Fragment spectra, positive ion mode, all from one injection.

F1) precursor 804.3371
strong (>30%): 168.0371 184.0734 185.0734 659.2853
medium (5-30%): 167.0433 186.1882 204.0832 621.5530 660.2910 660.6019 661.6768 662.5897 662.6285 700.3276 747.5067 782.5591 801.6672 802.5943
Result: No annotation. RT 8.6 min.

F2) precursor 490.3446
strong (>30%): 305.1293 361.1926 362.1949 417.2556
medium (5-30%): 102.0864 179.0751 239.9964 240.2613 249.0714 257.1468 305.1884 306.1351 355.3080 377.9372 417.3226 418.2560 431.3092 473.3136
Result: Tentative composition C31H44N3O2+. A better scan would help confirm this. RT 9.7 min.
Peaks: 473.3136: C31H41N2O2+ | 417.3226: C29H41N2+ | 417.2556: C27H33N2O2+ | 361.1926: C23H25N2O2+ | 355.3080: C24H39N2+ | 305.1884: C22H25O+ | 305.1293: C19H17N2O2+

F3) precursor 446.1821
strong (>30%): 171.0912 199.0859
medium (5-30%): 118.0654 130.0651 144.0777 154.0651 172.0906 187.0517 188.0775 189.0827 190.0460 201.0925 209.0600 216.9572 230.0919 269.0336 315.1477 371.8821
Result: [M+H]+ of C24H23N5O4, probably Fumiquinazoline a, CC1NC2N(C1=O)c1ccccc1C2(O)CC1C(O)=NC(C)c2nc3ccccc3c(=O)n21. Class: Diazanaphthalenes. RT 4.8 min.
Peaks: 315.1477: C21H19N2O+ | 230.0919: C12H12N3O2+ (piece *C1C(O)=NC(C)c2nc3ccccc3c(=O)n21) | 209.0600: C14H9O2+ | 199.0859: C12H11N2O+ | 188.0775: C5H10N5O3+ | 171.0912: C11H11N2+ | 154.0651: C11H8N+ | 130.0651: C9H8N+ | 118.0654: C8H8N+
Ranked candidates for C24H23N5O4 [M+H]+: Fumiquinazoline a, CC1NC2N(C1=O)c1ccccc1C2(O)CC1C(O)=NC(C)c2nc3ccccc3c(=O)n21 (0.75) | CC1C(=O)N2c3ccccc3C3(O)CC4C(O)NC(C)(c5nc6ccccc6c(=O)n54)N1C23 (0.05) | none of these (0.20)

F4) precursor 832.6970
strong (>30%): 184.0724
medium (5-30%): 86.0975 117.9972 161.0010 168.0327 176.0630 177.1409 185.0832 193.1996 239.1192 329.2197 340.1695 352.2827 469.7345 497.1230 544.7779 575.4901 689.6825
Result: A weak lead: SM 42:1;O3, C47H95N2O7P, [M+H]+. The selected precursor is its M+1 isotope peak. RT 7.0 min.

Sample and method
Organism listed for the study: Homo sapiens
Acquired on: maXis
Preparation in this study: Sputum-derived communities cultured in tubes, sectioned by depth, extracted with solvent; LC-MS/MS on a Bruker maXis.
Run details: material: sputum culture section; treatment: tobramycin
Dataset: 3D WinCF Tubes
